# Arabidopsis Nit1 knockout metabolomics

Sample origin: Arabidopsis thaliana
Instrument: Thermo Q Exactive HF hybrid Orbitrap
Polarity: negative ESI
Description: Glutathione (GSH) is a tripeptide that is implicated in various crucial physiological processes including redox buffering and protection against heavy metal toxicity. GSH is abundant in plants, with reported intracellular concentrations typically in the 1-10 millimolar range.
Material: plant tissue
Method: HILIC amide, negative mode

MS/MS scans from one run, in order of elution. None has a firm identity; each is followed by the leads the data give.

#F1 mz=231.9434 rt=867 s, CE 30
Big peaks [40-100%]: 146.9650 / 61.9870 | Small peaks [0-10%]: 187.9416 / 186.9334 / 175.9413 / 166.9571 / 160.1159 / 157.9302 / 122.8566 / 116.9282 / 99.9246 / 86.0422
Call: Reads as inorganic or metal-containing ion.

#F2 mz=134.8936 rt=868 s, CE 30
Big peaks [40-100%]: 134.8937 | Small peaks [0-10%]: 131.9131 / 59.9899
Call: Reads as inorganic or metal-containing ion. A better scan would help confirm this.

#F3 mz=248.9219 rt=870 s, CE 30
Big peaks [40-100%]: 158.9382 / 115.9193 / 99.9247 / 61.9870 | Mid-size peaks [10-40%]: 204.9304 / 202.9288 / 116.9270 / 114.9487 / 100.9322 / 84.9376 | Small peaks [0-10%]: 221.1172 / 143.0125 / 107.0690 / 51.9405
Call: Reads as inorganic or metal-containing ion.

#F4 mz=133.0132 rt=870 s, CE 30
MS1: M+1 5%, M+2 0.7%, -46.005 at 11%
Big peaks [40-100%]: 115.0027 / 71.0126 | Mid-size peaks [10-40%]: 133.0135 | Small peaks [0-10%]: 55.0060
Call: Ion formula probably C4H5O5-.
Peak assignments: 71.0126: C3H3O2- | 115.0027: C4H3O4- | 133.0135: C4H5O5- (precursor)

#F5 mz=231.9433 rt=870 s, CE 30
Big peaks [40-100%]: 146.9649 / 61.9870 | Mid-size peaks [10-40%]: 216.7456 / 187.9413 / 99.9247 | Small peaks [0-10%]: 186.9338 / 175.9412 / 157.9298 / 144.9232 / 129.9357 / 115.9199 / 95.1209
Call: Reads as inorganic or metal-containing ion.

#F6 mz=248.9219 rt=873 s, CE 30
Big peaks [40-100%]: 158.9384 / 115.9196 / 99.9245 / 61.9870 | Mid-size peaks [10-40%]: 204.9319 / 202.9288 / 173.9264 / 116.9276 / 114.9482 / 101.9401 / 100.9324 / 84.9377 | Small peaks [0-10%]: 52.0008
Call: Reads as inorganic or metal-containing ion.

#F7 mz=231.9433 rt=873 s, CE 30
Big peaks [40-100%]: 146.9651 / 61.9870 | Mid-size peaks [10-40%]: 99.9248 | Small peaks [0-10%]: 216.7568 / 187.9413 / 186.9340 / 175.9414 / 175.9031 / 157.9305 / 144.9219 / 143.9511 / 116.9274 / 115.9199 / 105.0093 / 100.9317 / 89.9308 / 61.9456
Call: Reads as inorganic or metal-containing ion.

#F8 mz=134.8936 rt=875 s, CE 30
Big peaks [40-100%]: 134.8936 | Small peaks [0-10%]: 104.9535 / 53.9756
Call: Reads as inorganic or metal-containing ion. A better scan would help confirm this.

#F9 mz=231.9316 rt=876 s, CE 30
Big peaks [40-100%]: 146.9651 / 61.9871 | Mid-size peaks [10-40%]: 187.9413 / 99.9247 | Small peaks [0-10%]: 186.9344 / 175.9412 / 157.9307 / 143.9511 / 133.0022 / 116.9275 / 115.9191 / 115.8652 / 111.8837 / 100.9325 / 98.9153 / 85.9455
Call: Reads as inorganic or metal-containing ion.

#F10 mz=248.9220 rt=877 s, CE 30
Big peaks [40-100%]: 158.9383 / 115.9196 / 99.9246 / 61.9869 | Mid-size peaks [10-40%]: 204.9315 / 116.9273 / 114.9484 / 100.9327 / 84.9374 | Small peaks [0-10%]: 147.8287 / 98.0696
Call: Reads as inorganic or metal-containing ion.

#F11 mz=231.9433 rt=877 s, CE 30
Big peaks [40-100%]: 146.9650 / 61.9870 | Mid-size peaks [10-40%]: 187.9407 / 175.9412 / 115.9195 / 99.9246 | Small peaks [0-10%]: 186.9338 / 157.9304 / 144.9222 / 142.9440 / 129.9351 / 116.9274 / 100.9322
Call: Reads as inorganic or metal-containing ion. The spectrum may be mixed.

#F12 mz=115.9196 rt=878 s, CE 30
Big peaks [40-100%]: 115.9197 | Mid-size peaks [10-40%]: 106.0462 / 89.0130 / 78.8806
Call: Reads as inorganic or metal-containing ion. A better scan would help confirm this.

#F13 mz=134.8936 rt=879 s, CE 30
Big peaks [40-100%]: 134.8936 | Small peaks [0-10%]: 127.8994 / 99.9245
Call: Reads as inorganic or metal-containing ion. A better scan would help confirm this.

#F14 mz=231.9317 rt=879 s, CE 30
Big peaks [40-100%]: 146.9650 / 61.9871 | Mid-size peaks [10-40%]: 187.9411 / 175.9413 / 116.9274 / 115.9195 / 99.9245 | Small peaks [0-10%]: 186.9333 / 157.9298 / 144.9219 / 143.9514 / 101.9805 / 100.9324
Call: Reads as inorganic or metal-containing ion.

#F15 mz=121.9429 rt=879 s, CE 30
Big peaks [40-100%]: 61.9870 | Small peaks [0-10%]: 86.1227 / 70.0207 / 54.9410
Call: Reads as inorganic or metal-containing ion. A better scan would help confirm this.

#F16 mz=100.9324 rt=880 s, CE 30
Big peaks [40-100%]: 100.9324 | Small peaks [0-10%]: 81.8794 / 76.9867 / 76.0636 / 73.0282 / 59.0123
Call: Unassigned.

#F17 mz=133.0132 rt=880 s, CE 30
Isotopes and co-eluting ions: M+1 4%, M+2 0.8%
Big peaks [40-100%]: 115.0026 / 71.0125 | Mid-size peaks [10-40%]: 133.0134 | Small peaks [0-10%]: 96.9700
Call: Ion formula probably C4H5O5-.
Peak assignments: 71.0125: C3H3O2- | 115.0026: C4H3O4- | 133.0134: C4H5O5- (precursor)

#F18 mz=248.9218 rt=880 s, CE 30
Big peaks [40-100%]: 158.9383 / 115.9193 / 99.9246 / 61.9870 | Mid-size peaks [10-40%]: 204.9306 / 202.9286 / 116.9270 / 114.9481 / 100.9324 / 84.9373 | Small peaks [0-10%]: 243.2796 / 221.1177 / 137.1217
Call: Reads as inorganic or metal-containing ion.

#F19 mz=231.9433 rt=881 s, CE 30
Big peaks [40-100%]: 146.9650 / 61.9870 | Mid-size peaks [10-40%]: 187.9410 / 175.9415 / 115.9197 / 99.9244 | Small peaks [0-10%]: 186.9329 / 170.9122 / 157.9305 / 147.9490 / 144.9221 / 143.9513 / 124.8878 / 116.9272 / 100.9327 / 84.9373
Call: Reads as inorganic or metal-containing ion. The spectrum may be mixed.

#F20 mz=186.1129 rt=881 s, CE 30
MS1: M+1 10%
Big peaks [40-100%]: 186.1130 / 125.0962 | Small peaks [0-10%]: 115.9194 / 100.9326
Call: [M-H]- of C9H17NO3; best candidate, uncertain: 9-amino-9-oxononanoic acid, NC(=O)CCCCCCCC(=O)O. A better scan would help confirm this.
Peak assignments: 125.0962: C8H13O- | 186.1130: C9H16NO3- (precursor)
Structure candidates for C9H17NO3 [M-H]-, most likely first: 9-amino-9-oxononanoic acid, NC(=O)CCCCCCCC(=O)O (0.56) | 8-amino-2-methyl-8-oxooctanoic acid, CC(CCCCCC(N)=O)C(=O)O (0.04) | none of these (0.40)

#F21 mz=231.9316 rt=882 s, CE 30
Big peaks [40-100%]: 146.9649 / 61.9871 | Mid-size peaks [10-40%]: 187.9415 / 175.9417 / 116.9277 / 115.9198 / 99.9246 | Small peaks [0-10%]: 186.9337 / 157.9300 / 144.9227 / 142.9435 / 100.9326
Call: Reads as inorganic or metal-containing ion.

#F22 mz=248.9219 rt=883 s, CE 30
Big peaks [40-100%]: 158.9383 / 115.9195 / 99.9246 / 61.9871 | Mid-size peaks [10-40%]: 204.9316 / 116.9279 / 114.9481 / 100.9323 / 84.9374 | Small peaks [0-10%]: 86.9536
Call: Reads as inorganic or metal-containing ion.

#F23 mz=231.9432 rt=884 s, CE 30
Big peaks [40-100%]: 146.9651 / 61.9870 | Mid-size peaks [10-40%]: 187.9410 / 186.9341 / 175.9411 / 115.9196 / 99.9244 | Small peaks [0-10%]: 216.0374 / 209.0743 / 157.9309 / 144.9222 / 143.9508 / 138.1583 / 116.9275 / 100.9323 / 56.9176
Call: Reads as inorganic or metal-containing ion. The spectrum may be mixed.

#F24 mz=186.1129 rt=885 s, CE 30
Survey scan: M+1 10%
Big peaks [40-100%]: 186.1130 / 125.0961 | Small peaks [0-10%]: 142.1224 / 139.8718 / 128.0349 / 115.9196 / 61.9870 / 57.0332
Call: [M-H]- of C9H17NO3; best candidate, uncertain: 9-amino-9-oxononanoic acid, NC(=O)CCCCCCCC(=O)O. Likely class: Fatty Acyls.
Peak assignments: 125.0961: C8H13O- | 186.1130: C9H16NO3- (precursor)
Structure candidates for C9H17NO3 [M-H]-, most likely first: 9-amino-9-oxononanoic acid, NC(=O)CCCCCCCC(=O)O (0.50) | 8-amino-2-methyl-8-oxooctanoic acid, CC(CCCCCC(N)=O)C(=O)O (0.04) | none of these (0.46)

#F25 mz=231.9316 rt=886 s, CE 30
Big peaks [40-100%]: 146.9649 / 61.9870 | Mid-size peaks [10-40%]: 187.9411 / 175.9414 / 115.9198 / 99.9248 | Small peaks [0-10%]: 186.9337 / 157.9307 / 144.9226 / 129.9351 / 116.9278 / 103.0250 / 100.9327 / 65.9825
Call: Reads as inorganic or metal-containing ion.
